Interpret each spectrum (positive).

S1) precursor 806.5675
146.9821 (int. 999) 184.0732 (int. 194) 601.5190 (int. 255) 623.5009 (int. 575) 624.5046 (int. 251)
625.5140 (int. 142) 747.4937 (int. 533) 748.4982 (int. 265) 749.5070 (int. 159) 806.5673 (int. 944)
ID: Tentative composition C44H82NNaO8P+. Estimated probability 0.74. Retention 9.6 min.
Annotated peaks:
  146.9821 C2H5NaO4P+
  747.4937 C41H73NaO8P+ loss of C3H9N
  749.5070 C41H75NaO8P+ loss of C3H7N
  806.5673 C44H82NNaO8P+ (precursor)

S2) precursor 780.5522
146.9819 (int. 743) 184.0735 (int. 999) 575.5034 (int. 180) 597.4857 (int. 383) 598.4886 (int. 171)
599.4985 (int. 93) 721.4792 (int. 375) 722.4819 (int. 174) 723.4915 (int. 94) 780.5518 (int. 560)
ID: Tentative composition C42H80NNaO8P+. Class: Glycerophospholipids. Estimated probability 0.62. Retention 9.8 min.
Annotated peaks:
  146.9819 C2H5NaO4P+
  721.4792 C39H71NaO8P+ loss of C3H9N
  723.4915 C39H73NaO8P+ loss of C3H7N
  780.5518 C42H80NNaO8P+ (precursor)

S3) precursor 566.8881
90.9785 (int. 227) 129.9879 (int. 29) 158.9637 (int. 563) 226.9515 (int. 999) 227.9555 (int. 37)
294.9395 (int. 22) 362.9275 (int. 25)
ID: Reads as inorganic or metal-containing ion. Estimated probability 0.80. Retention 11.4 min.

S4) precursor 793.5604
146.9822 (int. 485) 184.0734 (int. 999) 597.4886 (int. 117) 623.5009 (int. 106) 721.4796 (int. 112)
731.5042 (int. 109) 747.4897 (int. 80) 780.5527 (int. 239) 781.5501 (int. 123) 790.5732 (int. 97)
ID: Tentative composition C45H79NO8P+. The selected precursor is its M+1 isotope peak. Estimated probability 0.56. Retention 9.4 min.

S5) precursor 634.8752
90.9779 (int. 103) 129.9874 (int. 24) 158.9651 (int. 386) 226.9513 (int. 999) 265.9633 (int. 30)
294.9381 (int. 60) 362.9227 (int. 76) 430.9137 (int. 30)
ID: Reads as inorganic or metal-containing ion. Estimated probability 0.80. Retention 11.7 min.

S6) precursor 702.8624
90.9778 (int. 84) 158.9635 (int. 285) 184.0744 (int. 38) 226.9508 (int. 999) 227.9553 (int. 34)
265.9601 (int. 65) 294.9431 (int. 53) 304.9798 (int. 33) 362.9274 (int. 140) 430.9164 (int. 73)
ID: Likely salt cluster ion: C7H14O21P2Na9+. A better scan would help confirm this. Estimated probability 0.70. Retention 11.3 min.

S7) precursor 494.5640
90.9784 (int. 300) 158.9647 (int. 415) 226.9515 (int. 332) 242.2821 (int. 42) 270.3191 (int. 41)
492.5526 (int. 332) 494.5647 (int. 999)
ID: Reads as inorganic or metal-containing ion. A better scan would help confirm this. Estimated probability 0.72. Retention 11.8 min.

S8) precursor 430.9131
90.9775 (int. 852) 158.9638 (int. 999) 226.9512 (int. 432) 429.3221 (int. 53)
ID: Reads as inorganic or metal-containing ion. Estimated probability 0.80. Retention 11.9 min.

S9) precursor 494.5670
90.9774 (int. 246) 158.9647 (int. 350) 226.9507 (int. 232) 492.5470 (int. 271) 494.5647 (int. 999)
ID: Reads as inorganic or metal-containing ion. A better scan would help confirm this. Estimated probability 0.76. Retention 11.8 min.

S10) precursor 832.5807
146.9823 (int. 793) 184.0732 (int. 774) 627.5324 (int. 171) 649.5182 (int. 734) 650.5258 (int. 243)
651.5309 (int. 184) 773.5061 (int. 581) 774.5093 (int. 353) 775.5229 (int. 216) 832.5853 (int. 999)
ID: Tentative composition C46H84NNaO8P+. Estimated probability 0.61. Retention 9.5 min.
Annotated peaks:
  146.9823 C2H5NaO4P+
  773.5061 C43H75NaO8P+ loss of C3H9N
  774.5093 C42H74NNaO8P+ loss of C4H10
  775.5229 C43H77NaO8P+ loss of C3H7N
  832.5853 C46H84NNaO8P+ (precursor)

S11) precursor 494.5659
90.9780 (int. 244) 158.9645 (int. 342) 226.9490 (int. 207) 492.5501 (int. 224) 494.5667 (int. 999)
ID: Reads as inorganic or metal-containing ion. A better scan would help confirm this. Estimated probability 0.75. Retention 11.8 min.

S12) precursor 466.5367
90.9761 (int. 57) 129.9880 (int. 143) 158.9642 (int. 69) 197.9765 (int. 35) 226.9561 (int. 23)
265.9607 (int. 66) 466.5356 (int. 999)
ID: Reads as inorganic or metal-containing ion. Estimated probability 0.80. Retention 11.4 min.

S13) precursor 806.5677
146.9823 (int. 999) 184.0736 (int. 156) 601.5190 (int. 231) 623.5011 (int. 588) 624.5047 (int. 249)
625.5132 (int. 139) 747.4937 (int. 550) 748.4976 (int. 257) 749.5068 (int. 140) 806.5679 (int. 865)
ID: Tentative composition C44H82NNaO8P+. Estimated probability 0.74. Retention 9.6 min.
Annotated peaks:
  146.9823 C2H5NaO4P+
  747.4937 C41H73NaO8P+ loss of C3H9N
  749.5068 C41H75NaO8P+ loss of C3H7N
  806.5679 C44H82NNaO8P+ (precursor)

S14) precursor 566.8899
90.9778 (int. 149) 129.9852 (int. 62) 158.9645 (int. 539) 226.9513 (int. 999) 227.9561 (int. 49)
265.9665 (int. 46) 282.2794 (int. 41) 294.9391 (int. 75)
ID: Reads as inorganic or metal-containing ion. Estimated probability 0.80. Retention 10.9 min.

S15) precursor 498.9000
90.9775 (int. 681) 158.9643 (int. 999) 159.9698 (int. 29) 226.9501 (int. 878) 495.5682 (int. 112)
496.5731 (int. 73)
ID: Likely salt cluster ion: C7H3O10F6Na6+. Estimated probability 0.96. Retention 11.9 min.

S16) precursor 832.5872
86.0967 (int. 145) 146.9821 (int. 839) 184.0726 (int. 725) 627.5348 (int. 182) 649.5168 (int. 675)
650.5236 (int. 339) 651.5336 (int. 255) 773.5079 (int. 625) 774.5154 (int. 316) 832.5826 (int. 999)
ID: Tentative composition C46H84NNaO8P+. Class: Glycerophospholipids. Estimated probability 0.61. Retention 9.5 min.
Annotated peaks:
  86.0967 C5H12N+
  146.9821 C2H5NaO4P+
  773.5079 C43H75NaO8P+ loss of C3H9N
  774.5154 C43H76NaO8P+•
  832.5826 C46H84NNaO8P+ (precursor)

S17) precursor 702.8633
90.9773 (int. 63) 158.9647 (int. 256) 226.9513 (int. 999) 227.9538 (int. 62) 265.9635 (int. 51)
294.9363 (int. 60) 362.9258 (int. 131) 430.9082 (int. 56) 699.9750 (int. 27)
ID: Likely salt cluster ion: C7H14O21P2Na9+. A better scan would help confirm this. Estimated probability 0.69. Retention 11.8 min.

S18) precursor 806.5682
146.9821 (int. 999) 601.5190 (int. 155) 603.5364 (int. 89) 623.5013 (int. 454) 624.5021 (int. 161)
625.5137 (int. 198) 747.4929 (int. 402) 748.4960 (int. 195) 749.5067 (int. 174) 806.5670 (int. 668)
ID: Tentative composition C44H82NNaO8P+. Estimated probability 0.74. Retention 10.2 min.
Annotated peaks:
  146.9821 C2H5NaO4P+
  747.4929 C41H73NaO8P+ loss of C3H9N
  749.5067 C41H75NaO8P+ loss of C3H7N
  806.5670 C44H82NNaO8P+ (precursor)

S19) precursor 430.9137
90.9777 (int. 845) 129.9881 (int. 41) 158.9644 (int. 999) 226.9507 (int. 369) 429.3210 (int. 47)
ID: Reads as inorganic or metal-containing ion. Estimated probability 0.80. Retention 11.4 min.

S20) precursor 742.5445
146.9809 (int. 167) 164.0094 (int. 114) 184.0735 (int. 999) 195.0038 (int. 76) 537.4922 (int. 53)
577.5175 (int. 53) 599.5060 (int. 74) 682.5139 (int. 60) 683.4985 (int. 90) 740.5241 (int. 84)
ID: Tentative composition C41H77NO8P+. Retention 9.7 min.
Annotated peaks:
  577.5175 C37H69O4+
  599.5060 C39H67O4+
  682.5139 C39H73NO6P+ loss of C2H4O2
  683.4985 C39H72O7P+ loss of C2H5NO

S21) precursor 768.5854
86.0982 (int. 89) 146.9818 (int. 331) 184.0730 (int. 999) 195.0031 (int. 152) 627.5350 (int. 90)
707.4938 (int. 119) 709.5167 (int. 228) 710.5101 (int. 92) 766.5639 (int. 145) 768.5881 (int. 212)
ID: No formula scored well. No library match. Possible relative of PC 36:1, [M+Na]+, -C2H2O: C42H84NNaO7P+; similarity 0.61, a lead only. Retention 9.7 min.

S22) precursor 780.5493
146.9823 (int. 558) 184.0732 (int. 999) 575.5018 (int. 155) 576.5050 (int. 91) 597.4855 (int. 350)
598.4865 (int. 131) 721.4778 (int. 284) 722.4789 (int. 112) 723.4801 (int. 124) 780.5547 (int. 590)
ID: Tentative composition C42H80NNaO8P+. Estimated probability 0.62. Retention 10.4 min.
Annotated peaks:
  146.9823 C2H5NaO4P+
  721.4778 C39H71NaO8P+ loss of C3H9N
  723.4801 C38H71NNaO8P+•
  780.5547 C42H80NNaO8P+ (precursor)

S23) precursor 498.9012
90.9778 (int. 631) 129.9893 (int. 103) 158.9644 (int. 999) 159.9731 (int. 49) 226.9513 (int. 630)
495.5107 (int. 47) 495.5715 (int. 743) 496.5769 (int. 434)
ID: Reads as inorganic or metal-containing ion. Estimated probability 0.80. Retention 10.9 min.

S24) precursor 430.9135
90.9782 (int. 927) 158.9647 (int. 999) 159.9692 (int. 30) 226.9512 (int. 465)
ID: Reads as inorganic or metal-containing ion. Estimated probability 0.80. Retention 11.9 min.

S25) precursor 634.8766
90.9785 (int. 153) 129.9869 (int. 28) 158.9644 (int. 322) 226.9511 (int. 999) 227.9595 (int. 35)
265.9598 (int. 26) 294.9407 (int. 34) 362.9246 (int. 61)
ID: Reads as inorganic or metal-containing ion. Estimated probability 0.80. Retention 11.2 min.

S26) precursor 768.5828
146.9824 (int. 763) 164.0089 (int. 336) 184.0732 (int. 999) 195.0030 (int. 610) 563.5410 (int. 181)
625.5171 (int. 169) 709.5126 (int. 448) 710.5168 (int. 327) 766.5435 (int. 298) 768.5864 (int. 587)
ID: Tentative composition C44H81NO7P+. The selected precursor is its M+2 isotope peak. Retention 9.9 min.

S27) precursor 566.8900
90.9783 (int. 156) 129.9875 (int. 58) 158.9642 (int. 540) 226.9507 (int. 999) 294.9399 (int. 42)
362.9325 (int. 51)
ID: Reads as inorganic or metal-containing ion. Estimated probability 0.80. Retention 10.8 min.

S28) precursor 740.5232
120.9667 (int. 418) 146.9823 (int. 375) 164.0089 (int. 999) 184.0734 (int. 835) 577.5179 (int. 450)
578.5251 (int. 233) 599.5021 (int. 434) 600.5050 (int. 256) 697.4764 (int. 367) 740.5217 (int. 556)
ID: Tentative composition C39H76NNaO8P+. Estimated probability 0.81. Retention 9.8 min.
Annotated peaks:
  146.9823 C2H5NaO4P+
  164.0089 C2H8NNaO4P+
  599.5021 C37H68NaO4+
  697.4764 C37H71NaO8P+ loss of C2H5N
  740.5217 C39H76NNaO8P+ (precursor)

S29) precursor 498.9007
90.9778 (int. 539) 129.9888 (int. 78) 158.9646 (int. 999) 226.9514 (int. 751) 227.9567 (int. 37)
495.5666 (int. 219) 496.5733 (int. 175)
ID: Likely salt cluster ion: C7H3O10F6Na6+. Estimated probability 0.96. Retention 11.4 min.

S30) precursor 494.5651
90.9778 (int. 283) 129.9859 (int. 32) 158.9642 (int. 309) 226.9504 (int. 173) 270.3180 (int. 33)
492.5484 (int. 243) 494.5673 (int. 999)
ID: Reads as inorganic or metal-containing ion. A better scan would help confirm this. Estimated probability 0.76. Retention 11.9 min.

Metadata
Mass spectrometer: impact
This injection: blank injection
Sample metadata: method: C18 RP-UHPLC positive maXis Impact
MassIVE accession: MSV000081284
